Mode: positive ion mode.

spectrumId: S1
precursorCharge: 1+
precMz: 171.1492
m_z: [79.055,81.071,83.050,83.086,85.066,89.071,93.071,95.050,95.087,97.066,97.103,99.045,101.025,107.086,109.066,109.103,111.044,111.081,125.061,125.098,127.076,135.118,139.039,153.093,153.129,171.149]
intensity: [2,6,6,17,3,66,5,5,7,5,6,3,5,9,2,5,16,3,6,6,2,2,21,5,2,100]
label: [null,null,null,"C6H11+ (loss of C3H8N2O)",null,"C3H9N2O+ (loss of C6H10)",null,null,null,null,null,null,null,"C8H11+ (loss of CH8N2O)",null,null,null,null,null,null,null,null,null,null,null,"C9H19N2O+ (precursor)"]
Assignment: Ion C9H19N2O+, likely [M+H]+ of C9H18N2O; structure open. Confidence 0.89. Retention 0.1 min.
Possible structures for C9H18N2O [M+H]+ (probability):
  0.25 3-Cyclohexyl-1,1-dimethylurea, CN(C)C(=O)NC1CCCCC1
  0.05 1-Cyclohexyl-3-ethylurea, CCNC(=O)NC1CCCCC1
  0.70 not listed

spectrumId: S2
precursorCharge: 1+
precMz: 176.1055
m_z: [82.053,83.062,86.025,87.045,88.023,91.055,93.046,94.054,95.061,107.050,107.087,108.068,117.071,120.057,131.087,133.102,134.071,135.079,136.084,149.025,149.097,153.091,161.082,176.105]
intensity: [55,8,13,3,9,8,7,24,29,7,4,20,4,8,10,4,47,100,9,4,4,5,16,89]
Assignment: By mass alone: 161.082 C8H9N4+, 134.071 C7H8N3+. Retention 0.1 min.

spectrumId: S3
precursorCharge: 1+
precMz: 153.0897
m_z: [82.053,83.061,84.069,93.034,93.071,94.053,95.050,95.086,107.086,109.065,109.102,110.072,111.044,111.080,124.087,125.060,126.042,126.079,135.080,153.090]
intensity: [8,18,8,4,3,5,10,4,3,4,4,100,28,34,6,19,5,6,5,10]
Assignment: Ion formula probably C9H13O2+. Retention 0.1 min.

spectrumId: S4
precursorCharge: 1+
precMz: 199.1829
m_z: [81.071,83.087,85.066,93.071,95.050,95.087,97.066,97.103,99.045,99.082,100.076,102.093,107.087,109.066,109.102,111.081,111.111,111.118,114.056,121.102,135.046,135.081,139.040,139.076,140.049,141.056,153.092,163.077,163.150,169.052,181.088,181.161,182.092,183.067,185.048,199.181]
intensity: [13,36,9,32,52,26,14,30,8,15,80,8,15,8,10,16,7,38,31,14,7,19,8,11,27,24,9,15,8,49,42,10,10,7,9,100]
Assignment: No annotation. Retention 0.2 min.

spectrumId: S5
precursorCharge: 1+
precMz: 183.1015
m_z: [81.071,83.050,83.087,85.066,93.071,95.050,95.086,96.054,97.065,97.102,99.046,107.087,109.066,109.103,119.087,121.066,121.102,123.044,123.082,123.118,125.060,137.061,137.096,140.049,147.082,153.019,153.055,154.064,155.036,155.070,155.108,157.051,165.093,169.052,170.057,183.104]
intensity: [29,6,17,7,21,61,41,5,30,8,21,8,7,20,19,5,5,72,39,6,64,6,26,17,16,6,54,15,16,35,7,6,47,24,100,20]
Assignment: The ion is C10H15O3+. This scan alone may not settle the call. Retention 0.4 min.

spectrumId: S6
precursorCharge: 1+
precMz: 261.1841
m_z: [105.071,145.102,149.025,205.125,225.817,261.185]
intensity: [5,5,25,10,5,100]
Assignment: Ion formula probably C17H25O2+. This scan alone may not settle the call. Retention 0.4 min.

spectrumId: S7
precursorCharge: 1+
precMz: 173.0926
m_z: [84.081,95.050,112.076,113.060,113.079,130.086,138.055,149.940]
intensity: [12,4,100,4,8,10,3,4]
label: ["C5H10N+ (loss of C2H3NO3)",null,"C6H10NO+ (loss of CH3NO2)",null,null,"C6H12NO2+ (loss of HNCO)",null,null]
Assignment: Ion C7H13N2O3+, likely [M+H]+ of C7H12N2O3; structure open. Confidence 0.87. Retention 0.5 min.

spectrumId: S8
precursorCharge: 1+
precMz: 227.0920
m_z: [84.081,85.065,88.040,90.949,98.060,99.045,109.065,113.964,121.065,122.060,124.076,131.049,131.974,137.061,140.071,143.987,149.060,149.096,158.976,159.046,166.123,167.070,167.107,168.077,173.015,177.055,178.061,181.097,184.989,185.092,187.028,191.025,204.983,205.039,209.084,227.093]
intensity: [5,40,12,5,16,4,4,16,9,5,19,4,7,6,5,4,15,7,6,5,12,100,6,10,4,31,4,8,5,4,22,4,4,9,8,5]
label: [null,"C5H9O+ (loss of C6H6O4)",null,null,null,null,null,null,"C8H9O+ (loss of C3H6O4)",null,null,"C9H7O+ (loss of C2H8O4)",null,null,null,null,"C9H9O2+ (loss of C2H6O3)","C10H13O+ (loss of CH2O4)",null,null,null,"C9H11O3+ (loss of C2H4O2)",null,null,null,"C10H9O3+ (loss of CH6O2)",null,null,null,null,null,null,null,null,null,"C11H15O5+ (precursor)"]
Assignment: The ion is C11H15O5+. This scan alone may not settle the call. Confidence 0.97. Retention 0.5 min.

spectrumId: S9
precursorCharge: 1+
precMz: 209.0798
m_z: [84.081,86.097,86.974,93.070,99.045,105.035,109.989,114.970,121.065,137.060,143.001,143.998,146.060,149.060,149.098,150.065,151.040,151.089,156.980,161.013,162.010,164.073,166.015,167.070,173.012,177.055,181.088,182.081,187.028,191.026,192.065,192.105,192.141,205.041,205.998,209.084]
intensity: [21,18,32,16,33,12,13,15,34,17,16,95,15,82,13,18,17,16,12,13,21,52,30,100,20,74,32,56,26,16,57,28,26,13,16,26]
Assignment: Precursor loses CH4O to 177.055, C2H2O to 167.070, C2H4O2 to 149.060. By mass alone: 137.060 C8H9O2+, 121.065 C8H9O+, 99.045 C5H7O2+, 93.070 C7H9+. Retention 0.5 min.

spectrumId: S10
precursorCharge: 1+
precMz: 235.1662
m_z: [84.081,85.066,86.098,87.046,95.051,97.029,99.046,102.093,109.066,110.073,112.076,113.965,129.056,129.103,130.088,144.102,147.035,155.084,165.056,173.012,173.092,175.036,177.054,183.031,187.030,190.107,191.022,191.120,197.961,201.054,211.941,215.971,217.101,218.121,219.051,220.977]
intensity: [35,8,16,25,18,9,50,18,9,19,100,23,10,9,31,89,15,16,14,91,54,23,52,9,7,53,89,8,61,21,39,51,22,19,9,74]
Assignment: Precursor loses C3H9NO2 to 144.102. By mass alone: 144.102 C7H14NO2+, 84.081 C5H10N+. Retention 0.5 min.

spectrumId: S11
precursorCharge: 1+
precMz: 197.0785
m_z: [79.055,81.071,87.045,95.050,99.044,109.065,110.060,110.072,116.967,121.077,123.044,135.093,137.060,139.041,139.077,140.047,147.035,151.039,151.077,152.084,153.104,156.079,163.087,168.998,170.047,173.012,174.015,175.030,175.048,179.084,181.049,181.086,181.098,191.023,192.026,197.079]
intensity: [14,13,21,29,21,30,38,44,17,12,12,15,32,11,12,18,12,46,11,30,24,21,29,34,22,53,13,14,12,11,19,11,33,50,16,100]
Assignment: The ion is C8H14NaO4+. Another ion of the same compound would help confirm this. Some main peaks are unassigned, so the spectrum may be mixed. Retention 0.5 min.

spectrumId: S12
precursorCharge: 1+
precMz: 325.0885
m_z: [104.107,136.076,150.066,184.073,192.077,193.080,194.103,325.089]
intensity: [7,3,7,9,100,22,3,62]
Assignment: Ion formula probably C13H18NaO8+. Another ion of the same compound would help confirm this. Confidence 0.67. Retention 0.6 min.

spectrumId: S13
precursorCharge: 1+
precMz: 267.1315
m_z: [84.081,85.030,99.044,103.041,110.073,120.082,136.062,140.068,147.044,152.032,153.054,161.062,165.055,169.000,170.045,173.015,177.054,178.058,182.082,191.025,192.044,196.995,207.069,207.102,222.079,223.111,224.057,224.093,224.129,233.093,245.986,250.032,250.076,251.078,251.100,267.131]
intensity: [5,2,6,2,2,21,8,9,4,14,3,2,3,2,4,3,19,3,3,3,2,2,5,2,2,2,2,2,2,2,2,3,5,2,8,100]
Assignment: By mass alone: 136.062 C5H6N5+, 99.044 C5H7O2+. Retention 0.6 min.

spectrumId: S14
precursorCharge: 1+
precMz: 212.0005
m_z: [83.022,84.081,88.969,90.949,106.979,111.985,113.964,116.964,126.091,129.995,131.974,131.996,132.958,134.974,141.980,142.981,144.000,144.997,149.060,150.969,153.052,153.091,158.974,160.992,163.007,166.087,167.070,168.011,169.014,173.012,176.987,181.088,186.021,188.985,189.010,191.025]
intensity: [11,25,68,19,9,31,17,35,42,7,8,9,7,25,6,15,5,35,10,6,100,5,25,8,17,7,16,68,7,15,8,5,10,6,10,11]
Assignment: Probably not a sample metabolite as such: iron adduct ion, FeC7H10NO3+. Confidence 0.93. Retention 0.6 min.

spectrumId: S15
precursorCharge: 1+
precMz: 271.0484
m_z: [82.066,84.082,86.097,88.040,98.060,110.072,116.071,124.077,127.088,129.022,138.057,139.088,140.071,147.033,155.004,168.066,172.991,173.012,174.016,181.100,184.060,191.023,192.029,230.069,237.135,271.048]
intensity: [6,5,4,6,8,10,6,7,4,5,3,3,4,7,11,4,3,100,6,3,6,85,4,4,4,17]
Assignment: Reads as metal adduct ion. Confidence 0.67. Retention 0.6 min.

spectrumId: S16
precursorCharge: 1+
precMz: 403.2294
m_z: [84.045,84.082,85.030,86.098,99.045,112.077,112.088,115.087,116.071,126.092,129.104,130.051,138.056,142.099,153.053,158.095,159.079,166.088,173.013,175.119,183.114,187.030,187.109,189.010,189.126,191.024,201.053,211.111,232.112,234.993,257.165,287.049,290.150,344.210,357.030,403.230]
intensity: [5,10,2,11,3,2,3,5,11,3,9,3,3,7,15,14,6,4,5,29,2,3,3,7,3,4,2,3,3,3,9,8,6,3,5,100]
label: ["C4H6NO+",null,null,null,null,null,null,"C5H11N2O+","C5H10NO2+",null,null,null,"C7H8NO2+",null,null,null,"C9H9N3+•",null,null,"C6H15N4O2+",null,null,null,null,null,null,null,"C13H13N3+•",null,null,null,null,"C15H20N3O3+ (loss of CH11N3O3)",null,null,"C16H31N6O6+ (precursor)"]
Assignment: Ion formula probably C16H31N6O6+. Confidence 0.58. Retention 0.6 min.
Possible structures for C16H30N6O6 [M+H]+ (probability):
  0.21 Asp-Ile-Arg, CCC(C)C(NC(=O)C(N)CC(=O)O)C(=O)NC(CCCN=C(N)N)C(=O)O
  0.08 leucylaspartylarginine, CC(C)CC(N)C(=O)NC(CC(=O)O)C(=O)NC(CCCN=C(N)N)C(=O)O
  0.07 aspartylleucylarginine, CC(C)CC(NC(=O)C(N)CC(=O)O)C(=O)NC(CCCN=C(N)N)C(=O)O
  0.03 isoleucylaspartylarginine, CCC(C)C(N)C(=O)NC(CC(=O)O)C(=O)NC(CCCN=C(N)N)C(=O)O
  0.03 glutamylvalylarginine, CC(C)C(NC(=O)C(N)CCC(=O)O)C(=O)NC(CCCN=C(N)N)C(=O)O
  0.58 not listed

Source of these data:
Listed for the study as a whole: Homo sapiens, environmental samples
Instrument: Orbitrap (Q-Exactive)
Study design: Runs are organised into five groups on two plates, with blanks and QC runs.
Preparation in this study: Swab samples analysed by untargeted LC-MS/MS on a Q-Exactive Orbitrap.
Run details: material: swab
